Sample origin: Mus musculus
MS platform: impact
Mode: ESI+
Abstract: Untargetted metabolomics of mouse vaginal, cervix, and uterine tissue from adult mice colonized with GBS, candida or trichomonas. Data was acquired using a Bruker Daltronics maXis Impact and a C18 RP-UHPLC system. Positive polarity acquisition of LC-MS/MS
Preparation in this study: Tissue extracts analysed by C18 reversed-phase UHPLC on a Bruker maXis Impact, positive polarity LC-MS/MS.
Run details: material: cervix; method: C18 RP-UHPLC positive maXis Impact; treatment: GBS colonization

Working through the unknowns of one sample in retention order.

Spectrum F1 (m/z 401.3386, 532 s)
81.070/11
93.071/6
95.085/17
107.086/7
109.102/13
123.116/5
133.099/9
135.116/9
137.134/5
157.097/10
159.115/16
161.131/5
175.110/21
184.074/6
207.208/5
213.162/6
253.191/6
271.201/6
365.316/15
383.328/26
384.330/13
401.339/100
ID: Ion formula C27H45O2+; adduct and structure open. A better scan would help confirm this.

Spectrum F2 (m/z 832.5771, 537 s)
86.097/18 [C5H12N+]
146.980/93
184.071/100
207.994/20
627.530/22
629.546/16
646.486/15
647.491/13
649.512/83
650.519/32
651.527/38
652.534/15
652.595/22
773.505/57 [C43H75NaO8P+ (C3H9N lost)]
774.507/29
774.574/13 [C44H82NNaO6P+ (C2H2O2 lost)]
775.518/34
776.524/14
776.587/25
777.467/14
829.549/14
832.580/93 [C46H84NNaO8P+ (precursor)]
ID: Tentative composition C46H84NNaO8P+. Likely class: Glycerophospholipids. (p = 0.61)

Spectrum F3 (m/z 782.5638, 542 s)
146.980/17
184.071/100
599.495/6
723.488/10 [C39H73NaO8P+ (C3H9N lost)]
782.561/18 [C42H82NNaO8P+ (precursor)]
ID: Tentative composition C42H82NNaO8P+. (p = 0.64)

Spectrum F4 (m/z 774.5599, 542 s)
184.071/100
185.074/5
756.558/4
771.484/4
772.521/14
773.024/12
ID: Tentative composition C42H81NO9P+.

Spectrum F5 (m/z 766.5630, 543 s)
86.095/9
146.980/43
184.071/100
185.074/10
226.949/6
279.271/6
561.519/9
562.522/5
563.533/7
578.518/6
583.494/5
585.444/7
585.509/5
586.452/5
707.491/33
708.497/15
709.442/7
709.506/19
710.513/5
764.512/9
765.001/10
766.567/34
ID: Neutral losses: C3H9N to 707.491. Small ions: 86.095 C5H12N+.

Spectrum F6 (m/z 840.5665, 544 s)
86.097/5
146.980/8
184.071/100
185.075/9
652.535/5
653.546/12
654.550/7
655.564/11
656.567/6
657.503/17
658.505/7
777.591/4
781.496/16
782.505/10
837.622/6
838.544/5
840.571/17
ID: Neutral losses: C3H9N to 781.496. Small ions: 86.097 C5H12N+.

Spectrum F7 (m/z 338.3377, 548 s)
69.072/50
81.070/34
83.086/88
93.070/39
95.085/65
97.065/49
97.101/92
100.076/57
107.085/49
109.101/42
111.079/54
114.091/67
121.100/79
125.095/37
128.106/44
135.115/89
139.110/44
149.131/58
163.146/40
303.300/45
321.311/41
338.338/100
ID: Neutral losses: NH3 to 321.311, H2O + NH3 to 303.300. Small ions: 109.101 C8H13+, 107.085 C8H11+, 97.101 C7H13+, 95.085 C7H11+, 93.070 C7H9+, 83.086 C6H11+, 81.070 C6H9+.

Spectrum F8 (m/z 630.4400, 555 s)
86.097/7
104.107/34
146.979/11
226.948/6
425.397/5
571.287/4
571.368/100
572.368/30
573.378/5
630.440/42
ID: Formula candidates: C30H64NO12+ 0.09. Neutral losses: C3H9N to 571.368. Small ions: 104.107 C5H14NO+, 86.097 C5H12N+. Commonly read as 104.107 (choline), though other structures fit.

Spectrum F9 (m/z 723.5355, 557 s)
83.086/6 [C6H11+]
86.097/11 [C5H12N+]
121.102/6
146.979/33
148.996/8
184.069/100
185.071/10
311.291/6
337.269/8
339.285/9 [C19H40NaO3+]
339.324/7 [C22H43O2+]
361.270/17
540.470/96
541.472/25
664.463/95 [C36H68NNaO6P+ (C3H9N lost)]
665.416/7
665.467/34
666.466/12
698.463/7
698.793/8
721.576/7
723.535/59 [C39H77N2NaO6P+ (precursor)]
ID: Ion formula C39H77N2NaO6P+; adduct and structure open. Likely class: Sphingolipids. A better scan would help confirm this. (p = 0.95)

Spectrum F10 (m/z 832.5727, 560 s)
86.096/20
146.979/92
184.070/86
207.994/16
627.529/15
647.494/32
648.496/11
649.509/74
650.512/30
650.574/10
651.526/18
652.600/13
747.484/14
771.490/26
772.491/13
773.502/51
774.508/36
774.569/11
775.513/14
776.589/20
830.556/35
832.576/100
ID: Neutral losses: C3H9N to 773.502. Small ions: 86.096 C5H12N+. Commonly read as 86.096 (leucine or isoleucine immonium), though other structures fit.

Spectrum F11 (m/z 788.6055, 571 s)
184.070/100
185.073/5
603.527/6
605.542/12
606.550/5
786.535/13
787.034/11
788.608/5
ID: Tentative composition C44H85NO8P+. The selected precursor is its M+2 isotope peak.

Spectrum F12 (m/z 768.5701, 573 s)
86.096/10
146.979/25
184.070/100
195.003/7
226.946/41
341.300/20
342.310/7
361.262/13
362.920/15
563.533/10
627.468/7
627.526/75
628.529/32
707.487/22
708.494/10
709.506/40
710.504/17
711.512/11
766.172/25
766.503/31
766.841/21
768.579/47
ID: Small ions: 86.096 C5H12N+.

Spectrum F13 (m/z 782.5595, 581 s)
86.097/6 [C5H12N+]
146.979/57
164.989/6
184.070/100
185.073/6
575.503/9
577.510/16
578.514/8
597.476/15
598.480/6
599.495/26
600.495/13 [C36H67NNaO4+ (C6H15O4P lost)]
721.467/12
722.473/5
723.484/32
724.488/14
780.542/17
782.559/49 [C42H82NNaO8P+ (precursor)]
ID: Tentative composition C42H82NNaO8P+. Likely class: Glycerophospholipids. A better scan would help confirm this. (p = 0.87)

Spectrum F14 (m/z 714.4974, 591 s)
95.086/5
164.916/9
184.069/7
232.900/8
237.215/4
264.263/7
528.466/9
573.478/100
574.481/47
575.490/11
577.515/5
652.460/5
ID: Neutral losses: C2H8NO4P to 573.478. Small ions: 95.086 C7H11+.

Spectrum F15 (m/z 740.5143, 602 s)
93.070/6 [C7H9+]
95.085/7 [C7H11+]
120.962/4
129.987/5
163.145/4
164.004/8
184.069/7
226.948/9
263.231/13
265.959/9
337.268/8
558.480/19
559.480/4
597.479/7
599.497/100
600.500/44
601.507/6
603.528/5
682.471/18
683.481/6
737.486/5
ID: Tentative composition C41H75NO8P+. Likely class: Glycerophospholipids. (p = 0.86)

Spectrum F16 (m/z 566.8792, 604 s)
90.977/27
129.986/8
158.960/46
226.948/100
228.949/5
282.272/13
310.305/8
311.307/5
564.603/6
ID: Reads as inorganic or metal-containing ion. (p = 0.80)

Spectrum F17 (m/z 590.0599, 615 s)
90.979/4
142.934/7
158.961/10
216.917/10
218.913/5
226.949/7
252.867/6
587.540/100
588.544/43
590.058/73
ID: Reads as inorganic or metal-containing ion. (p = 0.80)

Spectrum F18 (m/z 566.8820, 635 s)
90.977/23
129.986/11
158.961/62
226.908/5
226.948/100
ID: Reads as inorganic or metal-containing ion. (p = 0.80)

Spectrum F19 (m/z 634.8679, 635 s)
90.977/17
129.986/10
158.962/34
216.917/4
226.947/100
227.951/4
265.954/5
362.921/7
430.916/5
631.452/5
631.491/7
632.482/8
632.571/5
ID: Reads as inorganic or metal-containing ion. (p = 0.80)

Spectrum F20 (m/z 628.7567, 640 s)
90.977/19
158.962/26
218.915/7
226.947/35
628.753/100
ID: Reads as inorganic or metal-containing ion. (p = 0.80)

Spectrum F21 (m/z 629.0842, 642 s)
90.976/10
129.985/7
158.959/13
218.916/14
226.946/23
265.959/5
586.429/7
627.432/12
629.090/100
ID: Reads as inorganic or metal-containing ion. (p = 0.80)

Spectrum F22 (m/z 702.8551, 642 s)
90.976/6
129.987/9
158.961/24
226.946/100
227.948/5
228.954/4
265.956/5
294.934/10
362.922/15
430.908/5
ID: Reads as salt cluster ion (C7H14O21P2Na9+). (p = 0.82)
